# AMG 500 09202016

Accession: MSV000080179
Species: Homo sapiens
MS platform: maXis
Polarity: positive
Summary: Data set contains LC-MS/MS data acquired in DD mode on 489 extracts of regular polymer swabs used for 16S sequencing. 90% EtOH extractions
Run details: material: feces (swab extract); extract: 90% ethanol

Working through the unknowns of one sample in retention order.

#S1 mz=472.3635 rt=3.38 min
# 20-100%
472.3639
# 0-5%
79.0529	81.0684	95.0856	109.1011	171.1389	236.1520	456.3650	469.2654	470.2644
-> Tentative composition C26H50NO6+. This scan alone may not settle the call.

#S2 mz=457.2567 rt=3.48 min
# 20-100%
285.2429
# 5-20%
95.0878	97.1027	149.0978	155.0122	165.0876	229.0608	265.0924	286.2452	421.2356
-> Probably LPG 14:0, C20H41O9P, as [M+H]+. This scan alone may not settle the call.
Assigned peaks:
421.2356 = C20H38O7P+ (2 H2O lost)
285.2429 = C17H33O3+ (C3H9O6P lost)

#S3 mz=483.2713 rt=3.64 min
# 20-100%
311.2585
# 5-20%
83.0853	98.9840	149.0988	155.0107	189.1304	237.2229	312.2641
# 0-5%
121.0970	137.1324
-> Likely formula C22H43O9P ([M+H]+, ion C22H44O9P+). Class: Glycerophospholipids.
Assigned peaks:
311.2585 = C19H35O3+ (C3H9O6P lost)
237.2229 = C16H29O+
155.0107 = C3H8O5P+
98.9840 = H4O4P+
83.0853 = C6H11+

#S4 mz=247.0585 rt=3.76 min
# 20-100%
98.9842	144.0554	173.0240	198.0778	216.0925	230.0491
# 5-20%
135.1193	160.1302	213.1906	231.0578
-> Tentative composition C6H16O8P+.

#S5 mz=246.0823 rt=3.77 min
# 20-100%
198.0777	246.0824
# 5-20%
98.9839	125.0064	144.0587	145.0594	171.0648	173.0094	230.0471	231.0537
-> Precursor loses CH4S to 198.0777.

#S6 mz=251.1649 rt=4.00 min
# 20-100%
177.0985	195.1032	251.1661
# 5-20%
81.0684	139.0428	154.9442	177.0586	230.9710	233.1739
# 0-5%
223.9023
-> Tentative composition C15H23O3+.

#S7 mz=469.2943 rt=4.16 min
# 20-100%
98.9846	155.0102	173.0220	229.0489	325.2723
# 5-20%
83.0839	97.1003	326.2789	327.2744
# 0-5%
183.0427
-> Probably LPG O-16:1, C22H45O8P, as [M+H]+. This scan alone may not settle the call.
Assigned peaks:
183.0427 = C5H12O5P+
173.0220 = C3H10O6P+
155.0102 = C3H8O5P+
98.9846 = H4O4P+

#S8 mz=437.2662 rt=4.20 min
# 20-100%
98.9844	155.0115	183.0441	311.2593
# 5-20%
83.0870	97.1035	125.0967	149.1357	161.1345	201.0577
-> Tentatively the lipid LPA 18:1 (C21H41O7P, [M+H]+).
Assigned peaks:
311.2593 = C19H35O3+ (C2H7O4P lost)
155.0115 = C3H8O5P+
125.0967 = C8H13O+
98.9844 = H4O4P+

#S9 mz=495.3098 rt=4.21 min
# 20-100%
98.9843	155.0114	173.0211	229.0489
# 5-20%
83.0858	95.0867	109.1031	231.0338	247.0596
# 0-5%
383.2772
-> Likely formula C24H47O8P ([M+H]+, ion C24H48O8P+). Class: Glycerophospholipids.
Assigned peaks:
173.0211 = C3H10O6P+
155.0114 = C3H8O5P+
98.9843 = H4O4P+
95.0867 = C7H11+
83.0858 = C6H11+

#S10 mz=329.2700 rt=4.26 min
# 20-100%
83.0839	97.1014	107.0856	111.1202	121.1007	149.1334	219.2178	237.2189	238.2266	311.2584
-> Precursor loses H2O to 311.2584. Fragments with one fitting formula: 107.0856 C8H11+, 97.1014 C7H13+.

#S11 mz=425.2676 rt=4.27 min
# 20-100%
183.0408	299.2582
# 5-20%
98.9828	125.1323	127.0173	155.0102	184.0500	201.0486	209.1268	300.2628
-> Tentative composition C20H42O7P+. This scan alone may not settle the call.
Assigned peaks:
299.2582 = C18H35O3+ (C2H7O4P lost)
155.0102 = C3H8O5P+
125.1323 = C9H17+
Possible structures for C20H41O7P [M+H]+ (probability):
COP(=O)(OC)OCC(O)COC(=O)CCCCCCCCCCCC(C)C 10%
CCC(C)CCCCCCCCCCC(=O)OCC(O)COP(=O)(OC)OC 9%
something else 81%

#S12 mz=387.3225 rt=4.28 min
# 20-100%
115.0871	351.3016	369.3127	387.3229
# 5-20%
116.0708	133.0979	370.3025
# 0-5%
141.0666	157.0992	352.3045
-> [M+H]+ of C21H42N2O4; a weak lead is 3-hydroxyhexadecanoyl ornithine, CCCCCCCCCCCCCC(O)CC(=O)NC(CCCN)C(=O)O or something close to it. Class: Carboxylic acids and derivatives.
Assigned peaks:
387.3229 = precursor
369.3127 = C21H41N2O3+ (H2O lost)
351.3016 = C21H39N2O2+ (2 H2O lost)
133.0979 = C5H13N2O2+
116.0708 = C5H10NO2+
115.0871 = C5H11N2O+
Possible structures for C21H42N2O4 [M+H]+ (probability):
3-hydroxyhexadecanoyl ornithine, CCCCCCCCCCCCCC(O)CC(=O)NC(CCCN)C(=O)O 62%
something else 38%

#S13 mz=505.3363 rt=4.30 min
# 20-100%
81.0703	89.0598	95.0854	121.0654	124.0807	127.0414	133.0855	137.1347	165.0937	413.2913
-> Fragments with one fitting formula: 95.0854 C7H11+, 89.0598 C4H9O2+, 81.0703 C6H9+.

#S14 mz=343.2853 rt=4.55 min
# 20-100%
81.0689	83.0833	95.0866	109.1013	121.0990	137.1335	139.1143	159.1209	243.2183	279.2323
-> Ion formula C20H39O4+; adduct and structure open. Some main peaks are unassigned, so the spectrum may be mixed.

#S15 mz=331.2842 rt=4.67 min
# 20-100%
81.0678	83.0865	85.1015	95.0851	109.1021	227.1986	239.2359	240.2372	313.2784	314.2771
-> Ion formula C19H39O4+; adduct and structure open.

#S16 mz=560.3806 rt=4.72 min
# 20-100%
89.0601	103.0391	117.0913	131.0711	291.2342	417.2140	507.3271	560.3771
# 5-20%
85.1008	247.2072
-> Tentative composition C29H54NO9+.
Assigned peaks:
417.2140 = C20H33O9+ (C9H21N lost)
291.2342 = C19H31O2+
247.2072 = C17H27O+
131.0711 = C6H11O3+
117.0913 = C6H13O2+
103.0391 = C4H7O3+
89.0601 = C4H9O2+
85.1008 = C6H13+
Possible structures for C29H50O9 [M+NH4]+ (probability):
CCCCCCCCCCCCCCCCOC(=O)C1C=C(O)C=CC1(O)C1OC(CO)C(O)C(O)C1O 20%
CCCCCCCCCCCCCCC(C)OC(=O)C1C=C(O)C=CC1(O)C1OC(CO)C(O)C(O)C1O 8%
CCCCCCCCCc1ccc(OCCOCCOCCOCCOCCOCCOCC(=O)O)cc1 3%
something else 69%

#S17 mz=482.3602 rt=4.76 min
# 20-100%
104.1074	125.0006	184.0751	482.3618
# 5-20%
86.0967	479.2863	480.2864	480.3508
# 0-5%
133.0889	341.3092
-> Probably LPC O-16:0, C24H52NO6P, as [M+H]+. This scan alone may not settle the call.
Assigned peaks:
482.3618 = precursor
184.0751 = C5H15NO4P+
125.0006 = C2H6O4P+
104.1074 = C5H14NO+
86.0967 = C5H12N+

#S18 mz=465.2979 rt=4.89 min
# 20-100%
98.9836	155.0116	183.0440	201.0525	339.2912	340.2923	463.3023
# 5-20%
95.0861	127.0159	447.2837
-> Likely formula C23H45O7P ([M+H]+, ion C23H46O7P+). Class: Glycerophospholipids.
Assigned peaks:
339.2912 = C21H39O3+ (C2H7O4P lost)
201.0525 = C5H14O6P+
155.0116 = C3H8O5P+
127.0159 = C2H8O4P+
98.9836 = H4O4P+
95.0861 = C7H11+
Possible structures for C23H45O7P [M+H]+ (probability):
CCCCCCCCC=CCCCCCCCC(=O)OCC(O)COP(=O)(O)OCC 30%
CCCCCCCCC=CCCCCCCCC(=O)OCC(O)COP(=O)(OC)OC 12%
something else 58%

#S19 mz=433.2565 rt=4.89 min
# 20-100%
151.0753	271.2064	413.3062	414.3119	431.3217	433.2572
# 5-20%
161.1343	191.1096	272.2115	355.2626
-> Unknown.

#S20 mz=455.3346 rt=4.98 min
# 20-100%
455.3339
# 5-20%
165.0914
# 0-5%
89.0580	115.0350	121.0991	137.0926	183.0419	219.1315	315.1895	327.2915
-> No annotation.

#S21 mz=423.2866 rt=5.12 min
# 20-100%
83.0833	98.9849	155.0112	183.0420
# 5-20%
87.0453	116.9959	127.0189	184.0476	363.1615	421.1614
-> Fragments with one fitting formula: 87.0453 C4H7O2+.

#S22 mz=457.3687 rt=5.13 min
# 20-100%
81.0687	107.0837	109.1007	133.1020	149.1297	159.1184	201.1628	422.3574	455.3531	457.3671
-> Ion formula C30H49O3+; adduct and structure open.

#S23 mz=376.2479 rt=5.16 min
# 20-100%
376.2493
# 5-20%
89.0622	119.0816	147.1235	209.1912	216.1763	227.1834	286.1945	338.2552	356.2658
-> Ion formula C20H35NNaO4+; adduct and structure open. Another ion of the same compound would help confirm this.

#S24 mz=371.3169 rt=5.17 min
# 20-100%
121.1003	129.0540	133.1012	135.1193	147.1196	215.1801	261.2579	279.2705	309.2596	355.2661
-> Tentative composition C22H43O4+. Some main peaks are unassigned, so the spectrum may be mixed.

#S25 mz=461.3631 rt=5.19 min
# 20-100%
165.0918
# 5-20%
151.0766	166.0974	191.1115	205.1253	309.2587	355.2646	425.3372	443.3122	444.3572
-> Likely formula C29H48O4 ([M+H]+, ion C29H49O4+). Class: Prenol lipids.
Assigned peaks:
165.0918 = C10H13O2+
151.0766 = C9H11O2+
Possible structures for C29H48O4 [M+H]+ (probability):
13'-carboxy-alpha-tocopherol, Cc1c(C)c2c(c(C)c1O)CCC(C)(CCCC(C)CCCC(C)CCCC(C)C(=O)O)O2 40%
something else 60%

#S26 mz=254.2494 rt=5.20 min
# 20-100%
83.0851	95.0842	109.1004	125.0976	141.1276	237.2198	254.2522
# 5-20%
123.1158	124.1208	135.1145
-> Fragments with one fitting formula: 83.0851 C6H11+.

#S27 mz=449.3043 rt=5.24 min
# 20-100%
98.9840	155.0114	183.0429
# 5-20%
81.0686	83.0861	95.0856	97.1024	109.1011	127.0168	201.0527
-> Fragments with one fitting formula: 109.1011 C8H13+, 97.1024 C7H13+, 95.0856 C7H11+, 83.0861 C6H11+.

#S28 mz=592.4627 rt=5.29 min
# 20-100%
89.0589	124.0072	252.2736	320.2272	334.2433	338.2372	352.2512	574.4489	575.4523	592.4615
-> Tentative composition C32H66NO6S+. Class: Fatty Acyls.
Assigned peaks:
592.4615 = precursor
574.4489 = C32H64NO5S+ (H2O lost)
352.2512 = C17H38NO4S+
338.2372 = C16H36NO4S+
334.2433 = C17H36NO3S+
320.2272 = C16H34NO3S+
124.0072 = C2H6NO3S+
Possible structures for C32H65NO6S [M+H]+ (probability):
CC(C)CCCCCCCCCCCC(O)C(CS(=O)(=O)O)NC(=O)C(O)CCCCCCCCCCC(C)C 19%
CCCCCCCCCCCCCCC(O)C(CS(=O)(=O)O)NC(=O)C(O)CCCCCCCCCCCCC 6%
something else 75%

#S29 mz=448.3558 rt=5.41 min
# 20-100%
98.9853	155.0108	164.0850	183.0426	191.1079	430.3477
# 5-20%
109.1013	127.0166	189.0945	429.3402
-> Fragments with one fitting formula: 109.1013 C8H13+.

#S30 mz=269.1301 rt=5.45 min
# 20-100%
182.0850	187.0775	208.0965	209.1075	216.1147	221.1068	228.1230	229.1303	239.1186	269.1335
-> Tentative composition C16H17N2O2+.

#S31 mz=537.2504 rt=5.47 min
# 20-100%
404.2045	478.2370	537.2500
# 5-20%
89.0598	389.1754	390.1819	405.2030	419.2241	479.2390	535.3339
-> Tentative composition C32H33N4O4+. This scan alone may not settle the call.
Assigned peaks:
537.2500 = precursor
404.2045 = C29H26NO+ (C3H7N3O3 lost)
390.1819 = C23H24N3O3+ (C9H9NO lost)
Possible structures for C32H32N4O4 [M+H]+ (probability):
CCC1=C(C)C2=CC3=NC(=CC4=NC(=CC5=NC(=CC1=N2)C(C)=C5)C(C)=C4CCC(=O)O)C(CCC(=O)O)=C3C 11%
CCC1=C(C)C2=CC3=NC(=CC4=NC(=CC5=NC(=CC1=N2)C(C)=C5CC)C(C)=C4C(=O)O)C(CCC(=O)O)=C3C 3%
CCC1=C(C)C2=CC3=NC(=CC4=NC(=CC5=NC(=CC1=N2)C(C)=C5C(=O)O)C(C)=C4CC)C(CCC(=O)O)=C3C 3%
something else 83%

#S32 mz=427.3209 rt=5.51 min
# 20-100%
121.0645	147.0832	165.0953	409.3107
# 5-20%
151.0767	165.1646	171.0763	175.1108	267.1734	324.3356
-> Tentative composition C28H43O3+.
Assigned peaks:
409.3107 = C28H41O2+ (H2O lost)
165.1646 = C12H21+
151.0767 = C9H11O2+
121.0645 = C8H9O+

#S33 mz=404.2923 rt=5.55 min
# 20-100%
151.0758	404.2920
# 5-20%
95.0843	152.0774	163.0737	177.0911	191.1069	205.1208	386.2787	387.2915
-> Tentative composition C23H38N3O3+.
Assigned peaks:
404.2920 = precursor
191.1069 = C12H15O2+
177.0911 = C11H13O2+
151.0758 = C9H11O2+

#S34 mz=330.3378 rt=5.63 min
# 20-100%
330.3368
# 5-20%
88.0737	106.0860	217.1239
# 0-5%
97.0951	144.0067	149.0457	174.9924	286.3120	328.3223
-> Ion formula C20H44NO2+; adduct and structure open.
